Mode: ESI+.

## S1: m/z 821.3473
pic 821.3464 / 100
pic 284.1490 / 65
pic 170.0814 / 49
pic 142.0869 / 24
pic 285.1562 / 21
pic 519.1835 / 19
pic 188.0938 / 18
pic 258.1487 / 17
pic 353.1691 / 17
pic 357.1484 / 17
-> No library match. Formula: undetermined. Small ions: 142.0869 C7H12NO2+. Elutes at 4.1 min.

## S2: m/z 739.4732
pic 358.2379 / 100 <C22H32NO3+>
pic 134.0962 / 60 <C9H12N+>
pic 514.3276 / 51 <C29H44N3O5+>
pic 380.7023 / 45
pic 705.4228 / 34
pic 330.2430 / 34 <C21H32NO2+>
pic 359.2420 / 31
pic 706.4260 / 28 <C40H58N4O7+•>
pic 381.2030 / 22
pic 515.3323 / 17
-> Likely Carmabin B, COc1ccc(CC(C(N)=O)N(C)C(=O)C(C)N(C)C(=O)C(C)NC(=O)C(Cc2ccccc2)N(C)C(=O)C(C)CC(C)CCCCC(C)=O)cc1 or a close isomer (C40H59N5O7, [M+NH4]+). Elutes at 4.1 min.
Chance of each structure for C40H59N5O7 [M+NH4]+: Carmabin B, COc1ccc(CC(C(N)=O)N(C)C(=O)C(C)N(C)C(=O)C(C)NC(=O)C(Cc2ccccc2)N(C)C(=O)C(C)CC(C)CCCCC(C)=O)cc1, p=0.41; not listed, p=0.59

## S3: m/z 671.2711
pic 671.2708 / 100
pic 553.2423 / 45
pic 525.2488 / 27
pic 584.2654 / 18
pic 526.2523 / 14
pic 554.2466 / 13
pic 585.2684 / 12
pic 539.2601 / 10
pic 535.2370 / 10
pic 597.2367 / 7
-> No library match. Formula: undetermined. Mass differences fit C3H2O3 to 585.2684. Elutes at 4.1 min.

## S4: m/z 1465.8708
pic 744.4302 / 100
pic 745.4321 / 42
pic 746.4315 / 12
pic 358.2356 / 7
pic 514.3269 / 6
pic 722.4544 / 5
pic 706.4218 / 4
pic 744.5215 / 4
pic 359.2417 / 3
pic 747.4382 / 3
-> The ion is C80H118N10NaO14+. Another ion of the same compound would help confirm this. Some main peaks are unassigned, so the spectrum may be mixed. Elutes at 4.1 min.

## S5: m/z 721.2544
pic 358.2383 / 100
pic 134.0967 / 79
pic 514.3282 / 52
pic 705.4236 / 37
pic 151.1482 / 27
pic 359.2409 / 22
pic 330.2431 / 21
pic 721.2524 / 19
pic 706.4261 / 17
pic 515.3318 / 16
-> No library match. Formula: undetermined. Small ions: 151.1482 C11H19+, 134.0967 C9H12N+. Elutes at 4.2 min.

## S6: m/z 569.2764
pic 569.2751 / 100 <C33H37N4O5+ precursor>
pic 509.2511 / 20 <C31H33N4O3+ (loss of C2H4O2)>
pic 567.2617 / 15
pic 541.2834 / 10 <C32H37N4O4+ (loss of CO)>
pic 510.2659 / 9
pic 105.0670 / 7
pic 134.0969 / 6 <C9H12N+>
pic 161.0910 / 6 <C6H13N2O3+>
pic 438.2410 / 5
pic 495.2518 / 5
-> Best ion formula, uncertain: C33H37N4O5+. Elutes at 4.2 min.
Chance of each structure for C33H36N4O5 [M+H]+: C=Cc1c2[nH]c(c1C)C=C1NC(Cc3[nH]c(c(CCC(=O)O)c3C)C=c3[nH]c(c(C)c3CCC(=O)O)=C2)C(C)=C1C=O, p=0.14; not listed, p=0.86

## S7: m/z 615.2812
pic 615.2808 / 100 <C34H39N4O7+ precursor>
pic 597.2664 / 35 <C34H37N4O6+ (loss of H2O)>
pic 569.2748 / 34 <C33H37N4O5+ (loss of CH2O2)>
pic 542.2816 / 17
pic 541.2762 / 17
pic 598.2697 / 14
pic 469.2214 / 11
pic 570.2786 / 11
pic 540.2701 / 11
pic 495.2370 / 11
-> Best ion formula, uncertain: C34H39N4O7+. Elutes at 4.2 min.
Chance of each structure for C34H38N4O7 [M+H]+: C=Cc1c2[nH]c(c1C)C=C1N=C(C(CC(=O)O)=c3[nH]c(c(C)c3C(=O)O)=CC3NC(=C2)C(C=O)C3CC)C(CCC(=O)O)C1C, p=0.19; CCC1c2cc3[nH]c(c(CC(=O)O)c4nc(cc5[nH]c(cc(n2)C1C)c(C(C)=O)c5C)C(C)C4CCC(=O)O)c(C(=O)O)c3C, p=0.12; CCC1=C(C)c2cc3[nH]c(c4c5[nH]c(cc6nc(cc1n2)C(C)(O)C6(O)CC)c(C)c5C(=O)OC4=O)C(CCC(=O)OC)C3C, p=0.04; not listed, p=0.65

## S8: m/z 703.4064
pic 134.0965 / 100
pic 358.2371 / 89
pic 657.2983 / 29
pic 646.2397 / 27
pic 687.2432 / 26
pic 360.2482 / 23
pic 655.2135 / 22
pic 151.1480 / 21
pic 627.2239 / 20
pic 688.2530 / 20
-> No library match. Formula: undetermined. Small ions: 151.1480 C11H19+, 134.0965 C9H12N+. Elutes at 4.3 min.

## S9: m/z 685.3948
pic 338.2101 / 100 <C22H28NO2+>
pic 685.3961 / 49 <C40H53N4O6+ precursor>
pic 149.1328 / 36 <C11H17+>
pic 494.3008 / 26 <C29H40N3O4+ (loss of C11H13NO2)>
pic 339.2136 / 23
pic 326.2128 / 17 <C21H28NO2+>
pic 310.2177 / 15 <C21H28NO+>
pic 107.0853 / 12 <C8H11+>
pic 159.1199 / 11
pic 177.1302 / 11
-> Best ion formula, uncertain: C40H53N4O6+. Another ion of the same compound would help confirm this. Elutes at 4.5 min.

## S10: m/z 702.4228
pic 338.2110 / 100 <C22H28NO2+>
pic 494.3021 / 70
pic 685.3945 / 52 <C40H53N4O6+ (loss of NH3)>
pic 149.1326 / 39 <C11H17+>
pic 686.3996 / 26 <C40H54N4O6+•>
pic 495.3042 / 21
pic 339.2156 / 21
pic 310.2153 / 17 <C21H28NO+>
pic 177.1270 / 16 <C12H17O+>
pic 294.1788 / 13
-> Likely formula C40H55N5O6 ([M+H]+, ion C40H56N5O6+). Elutes at 4.6 min.

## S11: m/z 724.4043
pic 724.4038 / 100 <C40H55N5NaO6+ precursor>
pic 316.1626 / 9
pic 134.0966 / 7 <C9H12N+>
pic 397.1856 / 6
pic 387.1974 / 5
pic 360.1951 / 4
pic 358.2369 / 4
pic 370.6889 / 3
pic 348.1885 / 3
pic 388.2079 / 2
-> Likely formula C40H55N5O6 ([M+Na]+, ion C40H55N5NaO6+). Another ion of the same compound would help confirm this. Elutes at 4.6 min.

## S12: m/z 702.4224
pic 338.2126 / 100 <C22H28NO2+>
pic 149.1331 / 61 <C11H17+>
pic 494.3031 / 56
pic 685.3984 / 47 <C40H53N4O6+ (loss of NH3)>
pic 339.2142 / 27
pic 310.2173 / 27 <C21H28NO+>
pic 495.3068 / 23
pic 686.3998 / 21
pic 107.0854 / 16 <C8H11+>
pic 134.0963 / 16 <C9H12N+>
-> Likely formula C40H55N5O6 ([M+H]+, ion C40H56N5O6+). Likely class: Carboxylic acids and derivatives. Elutes at 4.6 min.

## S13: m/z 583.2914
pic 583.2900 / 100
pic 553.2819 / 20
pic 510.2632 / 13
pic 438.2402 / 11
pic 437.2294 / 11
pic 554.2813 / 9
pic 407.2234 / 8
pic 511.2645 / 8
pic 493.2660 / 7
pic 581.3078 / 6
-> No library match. Formula: undetermined. Mass differences fit CH2O to 553.2819. Elutes at 4.7 min.

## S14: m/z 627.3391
pic 627.3384 / 100 <C33H47N4O8+ precursor>
pic 353.1708 / 40 <C17H25N2O6+>
pic 142.0877 / 40
pic 170.0824 / 14
pic 111.0811 / 14 <C7H11O+>
pic 120.0792 / 12
pic 359.2187 / 12 <C17H31N2O6+>
pic 281.1502 / 12 <C14H21N2O4+>
pic 230.1545 / 11 <C15H20NO+>
pic 357.1468 / 9
-> Likely formula C33H46N4O8 ([M+H]+, ion C33H47N4O8+). Elutes at 4.7 min.

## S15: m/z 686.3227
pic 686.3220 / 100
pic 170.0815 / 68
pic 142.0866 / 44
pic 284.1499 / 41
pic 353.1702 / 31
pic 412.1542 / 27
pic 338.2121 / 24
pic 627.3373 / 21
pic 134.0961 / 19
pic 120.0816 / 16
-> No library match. Formula: undetermined. Small ions: 142.0866 C7H12NO2+, 134.0961 C9H12N+, 120.0816 C8H10N+. Often a marker: 120.0816 (phenylalanine immonium); isomers are possible. Elutes at 4.9 min.

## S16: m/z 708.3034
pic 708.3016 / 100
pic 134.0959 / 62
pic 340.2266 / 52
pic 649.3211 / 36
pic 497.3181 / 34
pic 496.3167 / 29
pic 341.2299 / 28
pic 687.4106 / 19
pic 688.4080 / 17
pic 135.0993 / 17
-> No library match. Formula: undetermined. Small ions: 134.0959 C9H12N+. Elutes at 4.9 min.

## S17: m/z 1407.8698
pic 496.3195 / 100
pic 687.4142 / 73
pic 340.2294 / 61 <C11H30N7O5+>
pic 688.4162 / 42
pic 497.3211 / 40
pic 341.2313 / 20
pic 704.4377 / 12
pic 689.4177 / 9
pic 294.1813 / 7 <C15H24N3O3+>
pic 411.2647 / 6
-> Likely formula C40H57N5O6 ([2M+H]+, ion C80H115N10O12+). Another ion of the same compound would help confirm this. Elutes at 5.0 min.

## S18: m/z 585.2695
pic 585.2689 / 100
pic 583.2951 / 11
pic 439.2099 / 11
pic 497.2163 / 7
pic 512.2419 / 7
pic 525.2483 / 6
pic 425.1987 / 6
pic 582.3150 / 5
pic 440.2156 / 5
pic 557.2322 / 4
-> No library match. Formula: undetermined. Mass differences fit C2H4O2 to 525.2483, C6H10O4 to 439.2099. Elutes at 5.1 min.

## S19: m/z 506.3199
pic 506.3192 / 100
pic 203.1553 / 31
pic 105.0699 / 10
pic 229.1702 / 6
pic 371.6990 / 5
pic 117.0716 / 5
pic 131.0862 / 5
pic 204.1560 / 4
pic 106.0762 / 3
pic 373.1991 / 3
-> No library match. Formula: undetermined. Small ions: 131.0862 C10H11+, 105.0699 C8H9+. Elutes at 5.3 min.

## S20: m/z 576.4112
pic 576.4107 / 100 <C30H58NO9+ precursor>
pic 559.3838 / 50 <C30H55O9+ (loss of NH3)>
pic 233.1890 / 27 <C16H25O+ (piece *CCOc1ccc(C(C)(C)CC(C)(C)C)cc1)>
pic 560.3889 / 23
pic 277.2155 / 19 <C18H29O2+ (piece *CCOCCOc1ccc(C(C)(C)CC(C)(C)C)cc1)>
pic 203.1558 / 16
pic 447.2628 / 16
pic 121.0635 / 13
pic 147.0827 / 13
pic 481.3182 / 12 <C27H45O7+ (loss of C3H13NO2)>
-> Likely Anapoe-X-114, CC(C)(C)CC(C)(C)c1ccc(OCCOCCOCCOCCOCCOCCOCCOCCO)cc1 (C30H54O9, [M+NH4]+). Likely class: Benzene and substituted derivatives. Elutes at 5.4 min.
Chance of each structure for C30H54O9 [M+NH4]+: Anapoe-X-114, CC(C)(C)CC(C)(C)c1ccc(OCCOCCOCCOCCOCCOCCOCCOCCO)cc1, p=0.71; CCCCCCCCc1ccc(OCCOCCOCCOCCOCCOCCOCCOCCO)cc1, p=0.04; not listed, p=0.25

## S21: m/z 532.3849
pic 532.3840 / 100 <C28H54NO8+ precursor>
pic 515.3572 / 72 <C28H51O8+ (loss of NH3)>
pic 233.1890 / 37 <C16H25O+ (piece *CCOc1ccc(C(C)(C)CC(C)(C)C)cc1)>
pic 516.3630 / 34
pic 403.2309 / 29 <C20H35O8+ (piece *c1ccc(OCCOCCOCCOCCOCCOCCOCCO)cc1)>
pic 133.0862 / 23
pic 277.2190 / 18
pic 177.1112 / 16
pic 121.0651 / 11 <C8H9O+>
pic 221.1402 / 9
-> Likely CC(C)(C)CC(C)(C)c1ccc(OCCOCCOCCOCCOCCOCCOCCO)cc1 (C28H50O8, [M+NH4]+). Elutes at 5.4 min.
Chance of each structure for C28H50O8 [M+NH4]+: CC(C)(C)CC(C)(C)c1ccc(OCCOCCOCCOCCOCCOCCOCCO)cc1, p=0.76; CCCCCC(C)(C)c1ccc(OCCOCCOCCOCCOCCOCCOCCO)cc1, p=0.04; not listed, p=0.20

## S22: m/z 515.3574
pic 515.3578 / 100 <C28H51O8+ precursor>
pic 403.2322 / 76 <C20H35O8+ (loss of C8H16)>
pic 277.2161 / 44 <C18H29O2+>
pic 233.1898 / 31 <C16H25O+>
pic 321.2426 / 29 <C20H33O3+ (loss of C8H18O5)>
pic 209.1181 / 27 <C12H17O3+>
pic 121.0650 / 23 <C8H9O+>
pic 404.2360 / 22
pic 133.0859 / 21
pic 177.1133 / 19
-> [M+H]+ of C28H50O8; best candidate, uncertain: CC(C)(C)CC(C)(C)c1ccc(OCCOCCOCCOCCOCCOCCOCCO)cc1. Likely class: Benzene and substituted derivatives. Elutes at 5.5 min.
Chance of each structure for C28H50O8 [M+H]+: CC(C)(C)CC(C)(C)c1ccc(OCCOCCOCCOCCOCCOCCOCCO)cc1, p=0.61; not listed, p=0.39

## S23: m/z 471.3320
pic 359.2055 / 100 <C18H31O7+ (loss of C8H16)>
pic 471.3323 / 49 <C26H47O7+ precursor>
pic 277.2151 / 45 <C18H29O2+ (loss of C8H18O5)>
pic 165.0899 / 24 <C10H13O2+>
pic 177.1141 / 24
pic 133.0881 / 20
pic 233.1890 / 19 <C16H25O+>
pic 121.0656 / 18 <C8H9O+>
pic 360.2094 / 13
pic 147.0800 / 12 <C10H11O+>
-> [M+H]+ of C26H46O7; best candidate, uncertain: CC(C)(C)CC(C)(C)c1ccc(OCCOCCOCCOCCOCCOCCO)cc1. Likely class: Benzene and substituted derivatives. Elutes at 5.5 min.
Chance of each structure for C26H46O7 [M+H]+: CC(C)(C)CC(C)(C)c1ccc(OCCOCCOCCOCCOCCOCCO)cc1, p=0.59; not listed, p=0.41

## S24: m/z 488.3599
pic 471.3331 / 100 <C26H47O7+ (loss of NH3)>
pic 359.2073 / 55 <C18H31O7+ (piece *c1ccc(OCCOCCOCCOCCOCCOCCO)cc1)>
pic 488.3594 / 47 <C26H50NO7+ precursor>
pic 472.3354 / 29
pic 233.1900 / 16 <C16H25O+ (piece *CCOc1ccc(C(C)(C)CC(C)(C)C)cc1)>
pic 277.2165 / 12
pic 121.0646 / 12 <C8H9O+>
pic 360.2100 / 11
pic 133.0858 / 9
pic 177.1135 / 8
-> Likely CC(C)(C)CC(C)(C)c1ccc(OCCOCCOCCOCCOCCOCCO)cc1 (C26H46O7, [M+NH4]+). Elutes at 5.5 min.
Chance of each structure for C26H46O7 [M+NH4]+: CC(C)(C)CC(C)(C)c1ccc(OCCOCCOCCOCCOCCOCCO)cc1, p=0.76; not listed, p=0.24

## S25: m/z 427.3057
pic 315.1818 / 100 <C16H27O6+ (piece *c1ccc(OCCOCCOCCOCCOCCO)cc1)>
pic 427.3054 / 24 <C24H43O6+ precursor>
pic 165.0914 / 18 <C10H13O2+>
pic 316.1831 / 17
pic 121.0655 / 16 <C8H9O+>
pic 277.2161 / 15 <C18H29O2+ (piece *CCOCCOc1ccc(C(C)(C)CC(C)(C)C)cc1)>
pic 233.1894 / 14 <C16H25O+ (piece *CCOc1ccc(C(C)(C)CC(C)(C)C)cc1)>
pic 209.1176 / 13 <C12H17O3+>
pic 133.0862 / 13
pic 177.1129 / 7
-> Likely CC(C)(C)CC(C)(C)c1ccc(OCCOCCOCCOCCOCCO)cc1 (C24H42O6, [M+H]+). Likely class: Benzene and substituted derivatives. Elutes at 5.5 min.
Chance of each structure for C24H42O6 [M+H]+: CC(C)(C)CC(C)(C)c1ccc(OCCOCCOCCOCCOCCO)cc1, p=0.73; not listed, p=0.27

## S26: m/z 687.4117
pic 340.2265 / 100 <C22H30NO2+>
pic 134.0967 / 65 <C9H12N+>
pic 687.4108 / 52 <C40H55N4O6+ precursor>
pic 496.3158 / 27 <C29H42N3O4+ (loss of C11H13NO2)>
pic 685.3601 / 14
pic 341.2318 / 13
pic 246.1126 / 12 <C14H16NO3+>
pic 312.2327 / 10 <C21H30NO+>
pic 497.3149 / 8
pic 135.1004 / 8
-> Likely formula C40H54N4O6 ([M+H]+, ion C40H55N4O6+). Likely class: Carboxylic acids and derivatives. Elutes at 5.5 min.

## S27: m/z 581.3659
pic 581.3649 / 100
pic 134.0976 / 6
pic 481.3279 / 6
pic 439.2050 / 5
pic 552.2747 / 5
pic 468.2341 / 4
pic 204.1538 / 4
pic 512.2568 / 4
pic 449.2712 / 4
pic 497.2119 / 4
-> The ion is C30H54NaO9+. Another ion of the same compound would help confirm this. Elutes at 5.5 min.

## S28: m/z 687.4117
pic 134.0962 / 100 <C9H12N+>
pic 687.4110 / 45 <C40H55N4O6+ precursor>
pic 340.2264 / 44 <C22H30NO2+>
pic 496.3198 / 30
pic 685.3602 / 20
pic 341.2309 / 16
pic 135.0985 / 15
pic 342.2320 / 15
pic 312.2359 / 14
pic 473.3650 / 12
-> Best ion formula, uncertain: C40H55N4O6+. Elutes at 5.5 min.

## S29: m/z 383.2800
pic 271.1543 / 100 <C14H23O5+ (loss of C8H16)>
pic 165.0909 / 20 <C10H13O2+>
pic 121.0647 / 16 <C8H9O+>
pic 209.1166 / 12 <C12H17O3+ (loss of C10H22O2)>
pic 272.1575 / 10
pic 383.2775 / 9 <C22H39O5+ precursor>
pic 177.1134 / 8
pic 133.0867 / 7
pic 147.0803 / 5 <C10H11O+>
pic 233.1907 / 5 <C16H25O+ (loss of C6H14O4)>
-> [M+H]+ of C22H38O5; best candidate, uncertain: Triton X-45(n=4), CC(C)(C)CC(C)(C)c1ccc(OCCOCCOCCOCCO)cc1. Likely class: Benzene and substituted derivatives. Elutes at 5.6 min.
Chance of each structure for C22H38O5 [M+H]+: Triton X-45(n=4), CC(C)(C)CC(C)(C)c1ccc(OCCOCCOCCOCCO)cc1, p=0.70; CCCCCC(C)(C)c1ccc(OCCOCCOCCOCCO)cc1, p=0.04; not listed, p=0.26

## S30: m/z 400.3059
pic 271.1547 / 100 <C14H23O5+ (loss of C8H19N)>
pic 383.2790 / 35 <C22H39O5+ (loss of NH3)>
pic 272.1585 / 13
pic 121.0655 / 13 <C8H9O+>
pic 165.0904 / 10 <C10H13O2+>
pic 384.2835 / 9
pic 296.2945 / 6 <C19H38NO+ (loss of C3H4O4)>
pic 209.1174 / 5 <C12H17O3+ (loss of C10H25NO2)>
pic 233.1893 / 4
pic 400.3036 / 4 <C22H42NO5+ precursor>
-> [M+NH4]+ of C22H38O5; best candidate, uncertain: Triton X-45(n=4), CC(C)(C)CC(C)(C)c1ccc(OCCOCCOCCOCCO)cc1. Elutes at 5.6 min.
Chance of each structure for C22H38O5 [M+NH4]+: Triton X-45(n=4), CC(C)(C)CC(C)(C)c1ccc(OCCOCCOCCOCCO)cc1, p=0.67; CCCCCC(C)(C)c1ccc(OCCOCCOCCOCCO)cc1, p=0.03; not listed, p=0.30

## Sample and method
Organism or sample type: Cyanobacteria
MS platform: maXis
Study: Cyanobacteria Plate 32 33 34
Repository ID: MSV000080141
